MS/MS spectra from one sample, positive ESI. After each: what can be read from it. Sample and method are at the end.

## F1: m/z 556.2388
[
[85.029:8] <C4H5O2+>
[131.049:11] <C9H7O+>
[137.060:83] <C8H9O2+>
[163.075:12] <C10H11O2+>
[175.075:24] <C11H11O2+>
[187.075:55] <C12H11O2+>
[189.091:18] <C12H13O2+>
[205.085:4]
[217.086:39] <C13H13O3+>
[263.106:7] <C18H15O2+>
[271.096:6] <C16H15O4+>
[279.102:9] <C18H15O3+>
[291.102:20] <C19H15O3+>
[311.127:32]
[323.127:60]
[335.369:7]
[335.409:5]
[341.138:100]
]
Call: The ion is C26H38NO12+. Likely class: Lignan glycosides. Retention 3.7 min.

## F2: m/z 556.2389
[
[85.029:8] <C4H5O2+>
[131.049:11] <C9H7O+>
[137.060:69] <C8H9O2+>
[145.049:3]
[163.076:7] <C10H11O2+>
[175.075:18] <C11H11O2+>
[187.075:47] <C12H11O2+>
[189.091:17] <C12H13O2+>
[205.086:4] <C12H13O3+>
[217.086:38] <C13H13O3+>
[263.107:4] <C18H15O2+>
[271.096:4]
[279.102:8] <C18H15O3+>
[291.101:24] <C19H15O3+>
[311.127:27]
[323.128:56]
[335.319:5]
[341.138:100]
]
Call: The ion is C26H38NO12+. Likely class: Lignan glycosides. Retention 3.7 min.

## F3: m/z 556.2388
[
[85.029:7] <C4H5O2+>
[131.049:11] <C9H7O+>
[137.060:65] <C8H9O2+>
[145.049:3]
[163.075:9] <C10H11O2+>
[175.075:21] <C11H11O2+>
[187.075:50] <C12H11O2+>
[189.091:17] <C12H13O2+>
[205.085:5] <C12H13O3+>
[217.086:35] <C13H13O3+>
[263.106:5] <C18H15O2+>
[271.095:4] <C16H15O4+>
[279.102:8] <C18H15O3+>
[291.101:21] <C19H15O3+>
[296.104:4]
[311.127:30]
[323.127:55]
[341.138:100]
]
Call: The ion is C26H38NO12+. Likely class: Lignan glycosides. Retention 3.7 min.

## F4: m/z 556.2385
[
[131.049:9] <C9H7O+>
[137.060:68] <C8H9O2+>
[163.075:10] <C10H11O2+>
[175.075:21] <C11H11O2+>
[187.075:48] <C12H11O2+>
[189.091:21] <C12H13O2+>
[205.086:7] <C12H13O3+>
[217.086:40] <C13H13O3+>
[235.096:3]
[259.074:4]
[263.105:6]
[271.096:6] <C16H15O4+>
[279.102:6] <C18H15O3+>
[291.102:23] <C19H15O3+>
[311.128:28]
[313.143:4]
[323.127:60]
[341.138:100]
]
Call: The ion is C26H38NO12+. Likely class: Lignan glycosides. Retention 3.8 min.

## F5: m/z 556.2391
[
[85.029:10] <C4H5O2+>
[131.049:17] <C9H7O+>
[137.060:92] <C8H9O2+>
[161.059:14] <C10H9O2+>
[163.075:17] <C10H11O2+>
[175.075:27] <C11H11O2+>
[179.070:6] <C10H11O3+>
[187.075:51] <C12H11O2+>
[189.091:28] <C12H13O2+>
[217.086:46] <C13H13O3+>
[263.107:6] <C18H15O2+>
[271.095:8]
[279.102:7] <C18H15O3+>
[291.101:30] <C19H15O3+>
[311.128:37]
[323.127:63]
[335.390:8]
[341.138:100]
]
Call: The ion is C26H38NO12+. Likely class: Lignan glycosides. Retention 3.9 min.

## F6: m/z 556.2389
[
[85.029:10] <C4H5O2+>
[131.049:9] <C9H7O+>
[137.060:75] <C8H9O2+>
[145.049:6] <C6H9O4+>
[163.075:11] <C10H11O2+>
[175.075:21] <C11H11O2+>
[179.070:6] <C10H11O3+>
[187.075:49] <C12H11O2+>
[189.091:23] <C12H13O2+>
[205.085:5] <C12H13O3+>
[217.086:41] <C13H13O3+>
[263.106:7] <C18H15O2+>
[271.096:6] <C16H15O4+>
[279.101:9] <C18H15O3+>
[291.101:23] <C19H15O3+>
[311.128:33]
[323.128:66]
[341.138:100]
]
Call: The ion is C26H38NO12+. Likely class: Lignan glycosides. Retention 3.9 min.

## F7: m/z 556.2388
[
[85.029:10] <C4H5O2+>
[127.039:4]
[131.049:9] <C9H7O+>
[137.060:87] <C8H9O2+>
[145.050:5] <C6H9O4+>
[163.075:8] <C10H11O2+>
[175.075:21] <C11H11O2+>
[187.075:54] <C12H11O2+>
[189.091:22] <C12H13O2+>
[217.086:45] <C13H13O3+>
[235.096:4]
[263.107:6] <C18H15O2+>
[271.096:5] <C16H15O4+>
[279.102:6] <C18H15O3+>
[291.102:31] <C19H15O3+>
[311.127:36]
[323.127:66]
[341.138:100]
]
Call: The ion is C26H38NO12+. Likely class: Lignan glycosides. Retention 3.9 min.

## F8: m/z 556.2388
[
[85.029:10] <C4H5O2+>
[127.039:4] <C6H7O3+>
[131.049:8] <C9H7O+>
[137.060:83] <C8H9O2+>
[145.049:6] <C6H9O4+>
[163.075:10] <C10H11O2+>
[175.075:22] <C11H11O2+>
[187.075:52] <C12H11O2+>
[189.091:22] <C12H13O2+>
[217.086:45] <C13H13O3+>
[263.107:6] <C18H15O2+>
[270.088:4]
[271.096:7] <C16H15O4+>
[279.101:7] <C18H15O3+>
[291.101:27] <C19H15O3+>
[311.128:35]
[323.127:69]
[341.138:100]
]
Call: The ion is C26H38NO12+. Likely class: Lignan glycosides. Retention 3.9 min.

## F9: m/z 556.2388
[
[85.029:10] <C4H5O2+>
[127.039:4]
[131.049:7] <C9H7O+>
[137.060:78] <C8H9O2+>
[145.049:6] <C6H9O4+>
[163.075:9] <C10H11O2+>
[175.075:22] <C11H11O2+>
[187.075:48] <C12H11O2+>
[189.091:25] <C12H13O2+>
[217.086:43] <C13H13O3+>
[263.106:7] <C18H15O2+>
[270.089:5]
[271.096:6] <C16H15O4+>
[279.101:8] <C18H15O3+>
[291.101:26] <C19H15O3+>
[311.127:36]
[323.127:64]
[341.138:100]
]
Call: The ion is C26H38NO12+. Likely class: Lignan glycosides. Retention 3.9 min.

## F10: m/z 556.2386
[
[85.029:7] <C4H5O2+>
[131.049:4] <C9H7O+>
[137.060:72] <C8H9O2+>
[145.049:6] <C6H9O4+>
[151.075:5] <C9H11O2+>
[163.075:6] <C10H11O2+>
[175.075:19] <C11H11O2+>
[187.075:38] <C12H11O2+>
[189.091:21] <C12H13O2+>
[217.086:36] <C13H13O3+>
[235.096:5] <C13H15O4+>
[270.088:4]
[279.102:6] <C18H15O3+>
[291.101:24] <C19H15O3+>
[311.128:27]
[313.144:4]
[323.127:55]
[341.138:100]
]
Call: The ion is C26H38NO12+. Likely class: Lignan glycosides. Retention 3.9 min.

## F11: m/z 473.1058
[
[50.902:3]
[185.042:11] <C6H10NaO5+>
[237.808:3]
[275.707:3]
[311.052:84] <C15H12NaO6+>
[335.345:8]
[335.384:11]
[427.165:16]
[473.105:100] <C21H22NaO11+ precursor>
]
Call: The ion is C21H22NaO11+. A better scan would help confirm this. Retention 4.1 min.

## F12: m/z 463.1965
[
[71.050:14] <C4H7O+>
[85.029:17] <C4H5O2+>
[137.060:100] <C8H9O2+>
[151.075:18] <C9H11O2+>
[161.060:9] <C10H9O2+>
[163.075:11] <C10H11O2+>
[175.075:18] <C11H11O2+>
[177.055:8] <C10H9O3+>
[189.091:8] <C12H13O2+>
[191.070:9] <C11H11O3+>
[297.111:9] <C18H17O4+>
[317.144:9]
[323.128:10]
[329.140:8] <C19H21O5+>
[335.128:12] <C21H19O4+>
[341.138:9] <C20H21O5+>
[353.138:22] <C21H21O5+>
[409.165:9] <C24H25O6+ loss of 3 H2O>
]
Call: Ion formula probably C24H31O9+. Retention 4.2 min.

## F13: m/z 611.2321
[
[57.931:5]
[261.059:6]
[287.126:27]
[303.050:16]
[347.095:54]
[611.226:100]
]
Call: Losses from the precursor: C12H20O10 to 287.126. Ranked ion formulas (unconfirmed): C27H40NaO14+ (89% of fragment height). Retention 4.2 min.

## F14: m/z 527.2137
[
[146.935:7]
[164.071:10] <C9H10NO2+>
[282.110:6]
[289.083:7] <C14H13N2O5+>
[305.112:9] <C15H17N2O5+>
[327.097:40] <C17H15N2O5+>
[335.348:11]
[335.386:16]
[345.109:17] <C17H17N2O6+>
[346.141:6] <C17H20N3O5+>
[364.150:100] <C17H22N3O6+>
[365.104:8] <C21H17O6+>
[372.119:24] <C18H18N3O6+>
[390.129:71] <C18H20N3O7+>
[464.180:12] <C25H26N3O6+ loss of CH5NO2>
[509.203:10] <C26H29N4O7+ loss of H2O>
[527.216:23] <C26H31N4O8+ precursor>
]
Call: Ion C26H31N4O8+, likely [M+H]+ of C26H30N4O8; structure open. Retention 4.3 min.

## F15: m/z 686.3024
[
[64.074:6]
[71.050:9] <C4H7O+>
[85.029:24] <C4H5O2+>
[129.055:12] <C6H9O3+>
[137.060:22] <C8H9O2+>
[151.075:12] <C9H11O2+>
[163.076:72] <C10H11O2+>
[177.091:100] <C11H13O2+>
[219.101:9] <C13H15O3+>
[221.117:51] <C13H17O3+>
[275.005:7]
[287.127:20] <C17H19O4+>
[311.128:8] <C19H19O4+>
[313.144:24] <C19H21O4+>
[331.153:73] <C19H23O5+>
[343.153:22] <C20H23O5+>
[404.361:7]
[668.985:7]
]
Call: Tentatively COc1cc(C2Oc3c(OC)cc(CCCOC4OC(CO)C(O)C(O)C4O)cc3C2COC2OC(C)C(O)C(O)C2O)ccc1O or a related isomer (C32H44O15, [M+NH4]+). Likely class: 2-arylbenzofuran flavonoids. Retention 4.3 min.
Ranked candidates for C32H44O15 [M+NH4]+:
COc1cc(C2Oc3c(OC)cc(CCCO)cc3C2COC2OC(COC3OC(C)C(O)C(O)C3O)C(O)C(O)C2O)ccc1O: 18%
COc1cc(C2Oc3c(OC)cc(CCCOC4OC(CO)C(O)C(O)C4O)cc3C2COC2OC(C)C(O)C(O)C2O)ccc1O: 14%
COc1cc(C2Oc3c(OC)cc(CCCO)cc3C2COC2OC(CO)C(O)C(O)C2O)ccc1OC1OC(C)C(O)C(O)C1O (in silico): 6%
not listed: 62%

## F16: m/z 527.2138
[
[164.070:8] <C9H10NO2+>
[289.080:6]
[301.119:7] <C16H17N2O4+>
[305.113:11] <C15H17N2O5+>
[322.139:8] <C15H20N3O5+>
[327.098:50] <C17H15N2O5+>
[335.390:12]
[344.124:8] <C17H18N3O5+>
[345.108:19] <C17H17N2O6+>
[346.139:9] <C17H20N3O5+>
[347.125:6] <C17H19N2O6+>
[364.150:100] <C17H22N3O6+>
[372.119:27] <C18H18N3O6+>
[390.129:87] <C18H20N3O7+>
[464.183:12] <C25H26N3O6+ loss of CH5NO2>
[481.205:6]
[509.203:13] <C26H29N4O7+ loss of H2O>
[527.218:26] <C26H31N4O8+ precursor>
]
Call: Ion C26H31N4O8+, likely [M+H]+ of C26H30N4O8; structure open. Retention 4.4 min.

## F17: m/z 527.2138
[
[88.023:6]
[92.869:6]
[128.097:6]
[164.070:8] <C9H10NO2+>
[182.037:6]
[261.087:8] <C13H13N2O4+>
[289.081:10] <C14H13N2O5+>
[305.112:15] <C15H17N2O5+>
[317.080:6] <C20H13O4+>
[319.130:9] <C16H19N2O5+>
[327.098:28] <C17H15N2O5+>
[344.123:7] <C17H18N3O5+>
[345.109:12] <C17H17N2O6+>
[364.150:100] <C17H22N3O6+>
[372.117:16]
[373.101:10]
[390.129:62] <C18H20N3O7+>
[527.218:31] <C26H31N4O8+ precursor>
]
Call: Ion C26H31N4O8+, likely [M+H]+ of C26H30N4O8; structure open. Retention 4.5 min.

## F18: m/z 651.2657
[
[138.091:2]
[335.388:3]
[382.213:21] <C22H28N3O3+>
[408.190:2]
[414.166:2]
[422.742:1]
[426.144:3]
[426.202:74] <C23H28N3O5+>
[452.180:5] <C24H26N3O6+>
[456.213:100] <C24H30N3O6+>
[482.191:6]
[496.168:1]
[498.186:2]
[603.248:3]
[605.257:2]
[621.254:8] <C32H37N4O9+ loss of CH2O>
[633.256:2]
[651.265:43] <C33H39N4O10+ precursor>
]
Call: Ion formula probably C33H39N4O10+. A better scan would help confirm this. Retention 4.6 min.

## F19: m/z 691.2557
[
[60.973:1]
[140.168:1]
[151.037:1]
[229.031:1]
[331.100:53] <C12H20NaO9+>
[383.147:22] <C20H24NaO6+>
[455.151:2]
[481.486:1]
[551.043:1]
[682.651:1]
[691.256:100] <C32H44NaO15+ precursor>
]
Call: Ion formula probably C32H44NaO15+. Retention 4.6 min.

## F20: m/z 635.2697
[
[138.091:78] <C8H12NO+>
[150.091:20] <C9H12NO+>
[220.097:9] <C12H14NO3+>
[261.087:100] <C13H13N2O4+>
[307.132:7]
[313.081:9] <C16H13N2O5+>
[325.153:6]
[331.093:29] <C16H15N2O6+>
[398.169:30]
[424.185:13]
[434.171:12] <C24H24N3O5+>
[452.181:20] <C24H26N3O6+>
[454.197:8] <C24H28N3O6+>
[468.177:14] <C24H26N3O7+>
[470.191:14] <C24H28N3O7+>
[480.176:61] <C25H26N3O7+>
[589.266:12] <C32H37N4O7+ loss of CH2O2>
[617.255:39]
]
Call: Ion C33H39N4O9+, likely [M+H]+ of C33H38N4O9; structure open. Likely class: Tetrapyrroles and derivatives. Retention 4.6 min.

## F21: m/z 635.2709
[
[138.091:36] <C8H12NO+>
[150.091:7] <C9H12NO+>
[181.097:3]
[220.096:9] <C12H14NO3+>
[261.087:98] <C13H13N2O4+>
[307.129:3]
[331.092:40] <C16H15N2O6+>
[398.171:38] <C21H24N3O5+>
[434.172:4]
[452.181:22] <C24H26N3O6+>
[454.198:7] <C24H28N3O6+>
[468.176:30] <C24H26N3O7+>
[470.192:7] <C24H28N3O7+>
[480.176:100] <C25H26N3O7+>
[498.184:8]
[589.266:14] <C32H37N4O7+ loss of CH2O2>
[617.261:61] <C33H37N4O8+ loss of H2O>
[635.269:11] <C33H39N4O9+ precursor>
]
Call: Ion C33H39N4O9+, likely [M+H]+ of C33H38N4O9; structure open. Retention 4.7 min.

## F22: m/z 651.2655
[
[85.083:1]
[138.091:3]
[329.115:1]
[382.213:19] <C22H28N3O3+>
[412.151:2]
[426.202:65] <C23H28N3O5+>
[452.181:3]
[456.213:100] <C24H30N3O6+>
[482.192:7] <C25H28N3O7+>
[497.180:2]
[498.186:2]
[514.180:3]
[581.331:1]
[621.253:9] <C32H37N4O9+ loss of CH2O>
[651.265:43] <C33H39N4O10+ precursor>
]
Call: Ion formula probably C33H39N4O10+. A better scan would help confirm this. Retention 4.7 min.

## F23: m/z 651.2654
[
[60.901:2]
[138.091:8] <C8H12NO+>
[382.213:21] <C22H28N3O3+>
[426.202:70] <C23H28N3O5+>
[452.182:6] <C24H26N3O6+>
[456.213:100] <C24H30N3O6+>
[470.196:3]
[482.192:11] <C25H28N3O7+>
[498.188:3]
[514.176:3]
[621.258:11] <C32H37N4O9+ loss of CH2O>
[651.266:52] <C33H39N4O10+ precursor>
]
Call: Ion formula probably C33H39N4O10+. A better scan would help confirm this. Retention 4.7 min.

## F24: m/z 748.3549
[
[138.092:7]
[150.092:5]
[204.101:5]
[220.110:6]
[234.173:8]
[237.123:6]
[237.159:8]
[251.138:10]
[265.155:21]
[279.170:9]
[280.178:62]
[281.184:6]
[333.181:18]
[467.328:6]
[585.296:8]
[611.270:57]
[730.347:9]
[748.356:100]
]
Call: Losses from the precursor: H2O to 730.347. Small ions: 150.092 C9H12NO+, 138.092 C8H12NO+. Retention 4.8 min.

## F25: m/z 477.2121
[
[71.050:17] <C4H7O+>
[85.029:30] <C4H5O2+>
[129.055:8] <C6H9O3+>
[137.060:100] <C8H9O2+>
[151.075:33] <C9H11O2+>
[163.075:10] <C10H11O2+>
[175.075:27] <C11H11O2+>
[177.055:9] <C10H9O3+>
[189.091:15] <C12H13O2+>
[195.102:27] <C11H15O3+>
[203.070:8] <C12H11O3+>
[287.128:19] <C17H19O4+>
[311.127:8] <C19H19O4+>
[313.142:11] <C19H21O4+>
[331.155:11] <C19H23O5+>
[337.145:9]
[343.153:9] <C20H23O5+>
[367.154:23] <C22H23O5+>
]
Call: Ion C25H33O9+, likely [M+H]+ of C25H32O9; structure open. Retention 4.8 min.

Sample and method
Sample origin: Ginkgo biloba
Acquired on: Orbitrap Fusion
Sample: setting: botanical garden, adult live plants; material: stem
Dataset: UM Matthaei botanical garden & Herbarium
Keywords: Plant peptides
